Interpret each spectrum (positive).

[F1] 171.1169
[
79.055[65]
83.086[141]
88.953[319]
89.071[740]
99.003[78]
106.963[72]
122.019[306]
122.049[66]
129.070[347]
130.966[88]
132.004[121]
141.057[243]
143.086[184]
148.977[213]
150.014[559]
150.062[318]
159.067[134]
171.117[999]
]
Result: The ion is C13H15+. This ion alone may not settle the call. Some main peaks are unassigned, so the spectrum may be mixed. It comes off at 4.3 min.

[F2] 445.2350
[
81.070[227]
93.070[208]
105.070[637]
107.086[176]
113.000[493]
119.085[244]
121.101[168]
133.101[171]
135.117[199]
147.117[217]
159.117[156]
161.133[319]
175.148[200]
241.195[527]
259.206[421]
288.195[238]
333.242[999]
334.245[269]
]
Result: C22H38O7P+; most likely C22H37O7P as [M+H]+. No structure assigned. (p = 0.85). It comes off at 4.3 min.
Peak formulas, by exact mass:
  81.070 C6H9+
  93.070 C7H9+
  105.070 C8H9+
  107.086 C8H11+
  113.000 CH6O4P+
  119.085 C9H11+
  121.101 C9H13+
  133.101 C10H13+
  135.117 C10H15+
  147.117 C11H15+
  159.117 C12H15+
  161.133 C12H17+
  175.148 C13H19+
  241.195 C18H25+
  259.206 C18H27O+ (C4H11O6P lost)
  333.242 C21H33O3+ (CH5O4P lost)
Chance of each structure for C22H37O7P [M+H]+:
  CCC=CCC=CCC=CCC=CCCCCC(=O)OCC(O)COP(=O)(O)OC (in silico) 0.08
  CCC=CCC=CCC=CCC=CCCCCC(=O)OC(CO)COP(=O)(O)OC (in silico) 0.03
  other 0.89

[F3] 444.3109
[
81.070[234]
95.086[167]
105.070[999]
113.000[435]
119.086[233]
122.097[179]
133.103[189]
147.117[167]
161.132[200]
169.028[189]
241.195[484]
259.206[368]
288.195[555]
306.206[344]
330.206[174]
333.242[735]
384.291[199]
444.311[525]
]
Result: Mass differences fit C2H4O2 to 384.291. Fragments with one fitting formula: 161.132 C12H17+, 147.117 C11H15+, 122.097 C8H12N+, 119.086 C9H11+, 105.070 C8H9+, 95.086 C7H11+, 81.070 C6H9+. It comes off at 4.3 min.

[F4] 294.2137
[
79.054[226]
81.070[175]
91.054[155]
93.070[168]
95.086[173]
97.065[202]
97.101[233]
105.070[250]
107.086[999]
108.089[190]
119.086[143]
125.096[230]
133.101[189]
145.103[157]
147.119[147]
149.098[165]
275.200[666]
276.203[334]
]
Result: The ion is C18H29O3+. The selected precursor is its M+1 isotope peak. (p = 0.97). It comes off at 4.4 min.

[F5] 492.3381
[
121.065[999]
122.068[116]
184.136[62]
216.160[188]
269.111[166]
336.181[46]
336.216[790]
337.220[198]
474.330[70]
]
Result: No annotation. It comes off at 4.2 min.

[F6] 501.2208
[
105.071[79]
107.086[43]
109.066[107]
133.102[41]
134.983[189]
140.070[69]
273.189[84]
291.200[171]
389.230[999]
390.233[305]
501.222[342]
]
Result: Fragments with one fitting formula: 109.066 C7H9O+, 105.071 C8H9+. It comes off at 4.4 min.

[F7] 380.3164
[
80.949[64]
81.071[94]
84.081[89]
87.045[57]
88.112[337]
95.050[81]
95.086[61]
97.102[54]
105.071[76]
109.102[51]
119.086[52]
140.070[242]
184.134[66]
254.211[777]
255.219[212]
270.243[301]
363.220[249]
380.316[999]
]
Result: Tentative composition C23H42NO3+. (p = 0.84). It comes off at 4.2 min.
Peak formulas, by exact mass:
  81.071 C6H9+
  84.081 C5H10N+
  87.045 C4H7O2+
  88.112 C5H14N+
  95.050 C6H7O+
  95.086 C7H11+
  97.102 C7H13+
  105.071 C8H9+
  109.102 C8H13+
  119.086 C9H11+
  140.070 C7H10NO2+
  184.134 C10H18NO2+ (C13H24O lost)
  254.211 C15H28NO2+ (C8H14O lost)
  270.243 C16H32NO2+ (C7H10O lost)
  380.316 precursor

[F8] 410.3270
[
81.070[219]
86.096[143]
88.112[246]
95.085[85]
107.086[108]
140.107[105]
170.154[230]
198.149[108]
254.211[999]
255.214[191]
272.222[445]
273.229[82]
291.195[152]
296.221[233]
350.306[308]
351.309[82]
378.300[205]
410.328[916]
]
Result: Tentative composition C24H44NO4+. A better scan would help confirm this. (p = 0.55). It comes off at 4.2 min.
Peak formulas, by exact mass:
  81.070 C6H9+
  86.096 C5H12N+
  88.112 C5H14N+
  95.085 C7H11+
  107.086 C8H11+
  140.107 C8H14NO+
  170.154 C10H20NO+
  198.149 C11H20NO2+
  254.211 C15H28NO2+ (C9H16O2 lost)
  272.222 C15H30NO3+ (C9H14O lost)
  296.221 C17H30NO3+ (C7H14O lost)
  350.306 C22H40NO2+ (C2H4O2 lost)
  378.300 C23H40NO3+ (CH4O lost)
  410.328 precursor

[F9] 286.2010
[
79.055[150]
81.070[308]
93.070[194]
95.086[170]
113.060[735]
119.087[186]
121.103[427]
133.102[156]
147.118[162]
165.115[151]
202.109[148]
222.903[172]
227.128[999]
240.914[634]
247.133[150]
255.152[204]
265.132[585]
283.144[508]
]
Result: C15H28NO4+; most likely C15H24O4 as [M+NH4]+. No structure assigned. It comes off at 4.2 min.

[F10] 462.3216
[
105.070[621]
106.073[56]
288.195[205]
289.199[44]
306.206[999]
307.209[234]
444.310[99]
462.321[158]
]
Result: Tentative composition C27H44NO5+. A better scan would help confirm this. (p = 0.74). It comes off at 4.2 min.
Peak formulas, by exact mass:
  105.070 C8H9+
  288.195 C18H26NO2+ (C9H18O3 lost)
  306.206 C18H28NO3+ (C9H16O2 lost)
  444.310 C27H42NO4+ (H2O lost)
  462.321 precursor

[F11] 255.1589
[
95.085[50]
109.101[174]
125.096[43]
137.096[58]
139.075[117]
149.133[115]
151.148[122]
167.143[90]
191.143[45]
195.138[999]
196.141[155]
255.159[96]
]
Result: C14H23O4+; most likely C14H22O4 as [M+H]+. No structure assigned. (p = 0.90). It comes off at 4.2 min.
Peak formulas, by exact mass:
  95.085 C7H11+ (C7H12O4 lost)
  109.101 C8H13+ (C6H10O4 lost)
  125.096 C8H13O+ (C6H10O3 lost)
  137.096 C9H13O+ (C5H10O3 lost)
  139.075 C8H11O2+ (C6H12O2 lost)
  149.133 C11H17+ (C3H6O4 lost)
  151.148 C11H19+ (C3H4O4 lost)
  167.143 C11H19O+ (C3H4O3 lost)
  191.143 C13H19O+ (CH2O2 + H2O lost)
  195.138 C12H19O2+ (C2H4O2 lost)
  255.159 precursor

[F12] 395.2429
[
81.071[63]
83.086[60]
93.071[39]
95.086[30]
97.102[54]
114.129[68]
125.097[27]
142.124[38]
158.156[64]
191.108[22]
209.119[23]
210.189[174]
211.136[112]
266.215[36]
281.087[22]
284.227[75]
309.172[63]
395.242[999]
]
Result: Fragments with one fitting formula: 125.097 C8H13O+, 97.102 C7H13+, 95.086 C7H11+, 93.071 C7H9+, 83.086 C6H11+, 81.071 C6H9+. It comes off at 4.2 min.

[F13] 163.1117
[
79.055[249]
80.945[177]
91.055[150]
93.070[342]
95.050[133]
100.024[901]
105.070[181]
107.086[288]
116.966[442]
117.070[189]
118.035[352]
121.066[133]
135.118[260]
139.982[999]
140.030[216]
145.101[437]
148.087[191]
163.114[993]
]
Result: Mass differences fit H2O to 145.101, C2H6O to 117.070, C5H8 to 95.050. Fragments with one fitting formula: 145.101 C11H13+, 117.070 C9H9+, 107.086 C8H11+, 105.070 C8H9+, 95.050 C6H7O+, 93.070 C7H9+, 91.055 C7H7+, 79.055 C6H7+. Commonly read as 91.055 (benzyl or tropylium), though other structures fit. It comes off at 4.2 min.

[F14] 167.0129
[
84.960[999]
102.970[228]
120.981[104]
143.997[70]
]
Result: Reads as inorganic or metal-containing ion. (p = 0.80). It comes off at 4.4 min.

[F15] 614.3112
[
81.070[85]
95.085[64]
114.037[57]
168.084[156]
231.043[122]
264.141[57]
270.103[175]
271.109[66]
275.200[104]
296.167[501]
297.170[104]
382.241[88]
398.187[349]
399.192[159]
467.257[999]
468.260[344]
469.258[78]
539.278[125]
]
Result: C29H48N3O9S+; most likely C29H47N3O9S as [M+H]+. No structure assigned. Likely class: Carboxylic acids and derivatives. This ion alone may not settle the call. (p = 0.75). It comes off at 4.3 min.
Peak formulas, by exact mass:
  81.070 C6H9+
  95.085 C7H11+
  114.037 C5H8NS+
  168.084 C9H14NS+
  264.141 C15H22NOS+
  270.103 C18H12N3+
  275.200 C18H27O2+
  296.167 C16H26NO2S+
  382.241 C21H36NO3S+
  539.278 C27H43N2O7S+ (C2H5NO2 lost)

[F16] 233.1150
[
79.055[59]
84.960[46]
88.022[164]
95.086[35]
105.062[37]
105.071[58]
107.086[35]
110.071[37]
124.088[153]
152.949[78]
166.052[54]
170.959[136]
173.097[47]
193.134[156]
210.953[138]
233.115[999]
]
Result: The ion is C12H18NaO3+. This ion alone may not settle the call. It comes off at 4.3 min.

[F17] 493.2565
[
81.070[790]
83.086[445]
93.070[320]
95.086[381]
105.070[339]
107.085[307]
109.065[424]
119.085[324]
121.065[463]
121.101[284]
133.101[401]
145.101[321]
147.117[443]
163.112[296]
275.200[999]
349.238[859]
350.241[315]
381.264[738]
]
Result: Fragments with one fitting formula: 147.117 C11H15+, 145.101 C11H13+, 133.101 C10H13+, 121.101 C9H13+, 119.085 C9H11+, 107.085 C8H11+, 105.070 C8H9+, 95.086 C7H11+, 93.070 C7H9+, 83.086 C6H11+, 81.070 C6H9+. Candidate ion formulas, none certain: C23H42O9P+ 0.33. It comes off at 4.4 min.

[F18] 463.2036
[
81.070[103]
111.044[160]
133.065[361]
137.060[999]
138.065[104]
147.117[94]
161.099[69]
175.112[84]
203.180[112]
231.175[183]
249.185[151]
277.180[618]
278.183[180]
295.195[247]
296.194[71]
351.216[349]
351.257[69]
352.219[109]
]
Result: Fragments with one fitting formula: 147.117 C11H15+, 81.070 C6H9+. It comes off at 4.2 min.

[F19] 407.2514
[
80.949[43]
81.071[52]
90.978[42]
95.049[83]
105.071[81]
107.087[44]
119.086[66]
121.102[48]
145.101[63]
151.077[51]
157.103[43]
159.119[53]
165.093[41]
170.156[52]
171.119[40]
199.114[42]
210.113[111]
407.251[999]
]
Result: Fragments with one fitting formula: 145.101 C11H13+, 121.102 C9H13+, 119.086 C9H11+, 107.087 C8H11+, 105.071 C8H9+, 81.071 C6H9+. It comes off at 4.4 min.

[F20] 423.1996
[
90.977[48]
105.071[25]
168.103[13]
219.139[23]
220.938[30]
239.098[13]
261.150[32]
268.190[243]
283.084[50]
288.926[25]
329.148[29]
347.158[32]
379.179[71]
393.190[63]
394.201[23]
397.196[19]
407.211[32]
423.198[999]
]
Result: Mass differences fit CH2O to 393.190. Fragments with one fitting formula: 105.071 C8H9+. It comes off at 4.4 min.

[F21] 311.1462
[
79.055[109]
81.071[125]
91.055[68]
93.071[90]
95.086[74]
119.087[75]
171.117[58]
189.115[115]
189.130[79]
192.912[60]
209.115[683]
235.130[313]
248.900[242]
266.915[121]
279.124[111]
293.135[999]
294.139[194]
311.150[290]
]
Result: C14H24NaO6+; most likely C14H24O6 as [M+Na]+. No structure assigned. (p = 0.80). It comes off at 4.3 min.
Peak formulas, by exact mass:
  79.055 C6H7+
  81.071 C6H9+
  91.055 C7H7+
  93.071 C7H9+
  95.086 C7H11+
  171.117 C13H15+ (CH9NaO6 lost)
  209.115 C10H18NaO3+ (C4H6O3 lost)
  235.130 C12H20NaO3+ (C2H4O3 lost)
  293.135 C14H22NaO5+ (H2O lost)
  311.150 precursor

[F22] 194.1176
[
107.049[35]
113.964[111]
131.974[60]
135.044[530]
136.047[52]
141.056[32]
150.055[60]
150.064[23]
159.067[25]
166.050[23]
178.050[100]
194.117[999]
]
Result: C11H16NO2+; most likely C11H15NO2 as [M+H]+. No structure assigned. (p = 0.73). It comes off at 4.3 min.
Peak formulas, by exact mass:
  107.049 C7H7O+ (C4H9NO lost)
  135.044 C8H7O2+ (C3H9N lost)
  150.055 C8H8NO2+ (C3H8 lost)
  194.117 precursor

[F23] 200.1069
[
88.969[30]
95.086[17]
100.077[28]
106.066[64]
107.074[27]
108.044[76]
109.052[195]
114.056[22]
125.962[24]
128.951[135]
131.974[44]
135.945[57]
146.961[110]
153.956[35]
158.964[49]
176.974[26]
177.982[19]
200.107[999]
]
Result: The ion is C13H14NO+. A better scan would help confirm this. It comes off at 4.3 min.

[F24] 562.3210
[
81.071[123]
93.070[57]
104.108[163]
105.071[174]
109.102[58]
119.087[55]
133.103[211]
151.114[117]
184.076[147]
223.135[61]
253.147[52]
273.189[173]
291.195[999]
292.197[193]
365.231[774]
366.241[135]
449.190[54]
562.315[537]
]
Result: Fragments with one fitting formula: 109.102 C8H13+, 105.071 C8H9+, 104.108 C5H14NO+, 93.070 C7H9+, 81.071 C6H9+. Commonly read as 104.108 (choline), though other structures fit. It comes off at 4.2 min.

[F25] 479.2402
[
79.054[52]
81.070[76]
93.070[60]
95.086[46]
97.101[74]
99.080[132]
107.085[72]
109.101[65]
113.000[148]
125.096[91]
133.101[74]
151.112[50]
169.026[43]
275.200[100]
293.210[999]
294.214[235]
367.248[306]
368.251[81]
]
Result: Fragments with one fitting formula: 133.101 C10H13+, 109.101 C8H13+, 107.085 C8H11+, 97.101 C7H13+, 93.070 C7H9+, 81.070 C6H9+, 79.054 C6H7+. It comes off at 4.3 min.

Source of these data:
Sample origin: Zea mays with Bacillus subtilis
Mass spectrometer: Q-Exactive
Preparation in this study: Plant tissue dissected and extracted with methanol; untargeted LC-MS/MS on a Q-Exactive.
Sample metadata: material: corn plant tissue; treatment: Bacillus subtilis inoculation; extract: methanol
Project: Corn-Bacillus Interaction V
Repository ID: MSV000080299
